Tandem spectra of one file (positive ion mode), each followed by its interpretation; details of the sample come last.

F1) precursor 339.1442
strong (>30%): 261.1123 [C15H17O4+] 339.1434 [precursor] 219.1014 215.1073 [C14H15O2+] 243.1022 [C15H15O3+] 321.1341 [C17H21O6+] 275.1284 [C16H19O4+] 173.0965 [C12H13O+] 233.1171 [C14H17O3+] 201.0913 [C13H13O2+] 307.1193 [C16H19O6+] 247.0964 [C14H15O4+] 279.1238 [C15H19O5+] 205.0863 [C12H13O3+] 289.1077 [C16H17O5+] 229.0862 [C14H13O3+] 175.0753 [C11H11O2+] 187.1119 [C13H15O+] 191.1065 [C12H15O2+] 187.0757 [C12H11O2+] 303.1228 [C17H19O5+] 247.0602 307.0812 293.1394 [C16H21O5+] 145.1016 [C11H13+] 219.0660 [C12H11O4+] 229.1222 [C15H17O2+] 161.0964 [C11H13O+]
Interpretation: Ion C17H23O7+, likely [M+H]+ of C17H22O7; structure open. (p = 0.84). Observed at 226 s.
Possible structures for C17H22O7 [M+H]+ (probability): Oidiodendrolide B, COC1OC(=O)CC2(O)C3(C)CCCC4(C)C(=O)OC(C43)C3OC132 (0.11) | other (0.89)

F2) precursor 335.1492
strong (>30%): 335.1496 [precursor] 257.1276 317.1397 [C18H21O5+] 303.1323 275.1293 [C16H19O4+]
medium (5-30%): 289.1446 [C17H21O4+] 215.1061 271.1337 [C17H19O3+] 229.1204 173.0963 [C12H13O+] 187.1122 [C13H15O+] 317.1757 211.1120 [C15H15O+] 299.1287 [C18H19O4+] 261.1121 [C15H17O4+] 229.0865 [C14H13O3+] 317.1043 187.0757 [C12H11O2+] 243.1371 243.0994 257.0851 201.1278 [C14H17O+] 285.1223 189.0907 275.0935 [C15H15O5+] 157.1012 [C12H13+] 159.0807 [C11H11O+] 215.0701
Interpretation: Ion C18H23O6+, likely [M+H]+ of C18H22O6; structure open. (p = 0.74). Observed at 227 s.

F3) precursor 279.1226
strong (>30%): 279.1234 [precursor] 219.1013 233.1179 [C14H17O3+] 261.1128 [C15H17O4+] 219.0659 [C12H11O4+] 173.0961 [C12H13O+] 159.0807 [C11H11O+] 191.1069 [C12H15O2+] 215.1069 [C14H15O2+] 145.1013 [C11H13+] 201.0917 [C13H13O2+] 247.0957
medium (5-30%): 177.0914 [C11H13O2+] 187.1124 [C13H15O+] 159.1170 [C12H15+] 219.1365 191.0701 261.1494 205.1223 [C13H17O2+] 187.0760 [C12H11O2+] 205.0858 201.1277 [C14H17O+] 221.1172 [C13H17O3+] 131.0859 [C10H11+] 229.0499 161.0960 [C11H13O+] 247.0589 177.0547 [C10H9O3+]
Interpretation: Ion formula C15H19O5+; adduct and structure open. (p = 1.00). Observed at 227 s.

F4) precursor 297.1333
strong (>30%): 219.1019 [C13H15O3+] 237.1118 191.1069 [C12H15O2+] 177.0911 [C11H13O2+] 279.1239 [C15H19O5+] 297.1349 [precursor] 205.0838 159.0809 [C11H11O+] 233.1171 [C14H17O3+] 163.0755 [C10H11O2+] 173.0961 [C12H13O+] 265.1097 247.0967 [C14H15O4+] 251.1269 149.0962 [C10H13O+] 237.0758 [C12H13O5+] 191.0704 [C11H11O3+] 201.0913 [C13H13O2+] 187.1118 [C13H15O+] 205.1223 [C13H17O2+] 145.1014 [C11H13+] 205.0504 177.0549 [C10H9O3+] 105.0705 [C8H9+] 139.1120 [C9H15O+] 119.0858 [C9H11+] 131.0858 [C10H11+] 135.0807 [C9H11O+]
Interpretation: Ion C15H21O6+, likely [M+H]+ of C15H20O6; structure open. (p = 0.80). Observed at 228 s.

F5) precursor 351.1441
strong (>30%): 351.1433 [precursor] 273.1128 [C16H17O4+] 333.1332 [C18H21O6+] 333.1706 231.1019 [C14H15O3+] 245.1174 [C15H17O3+] 227.1065 315.1592 291.1232 [C16H19O5+] 213.0913 [C14H13O2+] 319.1195 [C17H19O6+] 305.1383 [C17H21O5+] 199.1117 [C14H15O+] 259.0967 [C15H15O4+] 185.0965 [C13H13O+] 259.1324 287.1286 [C17H19O4+] 255.1016 [C16H15O3+] 203.1063
medium (5-30%): 157.1015 [C12H13+] 161.0963 [C11H13O+] 305.1748 213.1276 [C15H17O+] 217.0858 [C13H13O3+] 189.0913 [C12H13O2+] 273.1484 [C17H21O3+] 171.1170 [C13H15+] 217.1217
Interpretation: Ion C18H23O7+, likely [M+H]+ of C18H22O7; structure open. (p = 0.79). Observed at 233 s.

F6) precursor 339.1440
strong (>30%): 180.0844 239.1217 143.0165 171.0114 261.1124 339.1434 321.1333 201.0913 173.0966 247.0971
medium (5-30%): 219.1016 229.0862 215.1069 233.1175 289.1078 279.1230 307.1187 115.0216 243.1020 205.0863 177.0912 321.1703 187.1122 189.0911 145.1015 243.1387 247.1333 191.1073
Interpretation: Reads as calcium adduct ion (CaC11H27N2O7+). (p = 0.55). Observed at 233 s.

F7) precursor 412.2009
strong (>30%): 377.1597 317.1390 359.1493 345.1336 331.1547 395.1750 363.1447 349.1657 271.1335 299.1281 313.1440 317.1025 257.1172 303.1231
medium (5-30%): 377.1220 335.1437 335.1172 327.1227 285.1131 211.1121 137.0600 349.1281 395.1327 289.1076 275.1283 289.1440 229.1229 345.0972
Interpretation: Neutral losses: NH3 to 395.1750. Observed at 234 s.

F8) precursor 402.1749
strong (>30%): 367.1385 353.1236 [C17H21O8+] 335.1126 [C17H19O7+] 307.1184 [C16H19O6+] 335.1497 155.0341 [C7H7O4+] 367.1769 219.1013 247.0960 339.1449 [C17H23O7+] 325.1288 [C16H21O7+] 307.1545 [C17H23O5+] 261.1127 [C15H17O4+] 289.1438 [C17H21O4+] 275.0924 [C15H15O5+] 113.0239 [C5H5O3+] 349.1635 275.1254 349.1321 289.1078 [C16H17O5+] 229.0864 321.1341 [C17H21O6+] 293.1027 [C15H17O6+] 233.0813 183.0290 [C8H7O5+] 205.0867 [C12H13O3+] 191.0703 [C11H11O3+] 279.1233 [C15H19O5+]
Interpretation: Best ion formula, uncertain: C18H28NO9+. This scan alone may not settle the call. (p = 0.71). Observed at 234 s.

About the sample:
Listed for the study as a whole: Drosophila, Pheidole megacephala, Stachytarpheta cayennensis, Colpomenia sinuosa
Acquired on: Q Exactive
Extract: methanol (100%)
Material: seawater dissolved organic matter
Latitude and longitude as deposited: 21.63 N, 158.05 W
Method: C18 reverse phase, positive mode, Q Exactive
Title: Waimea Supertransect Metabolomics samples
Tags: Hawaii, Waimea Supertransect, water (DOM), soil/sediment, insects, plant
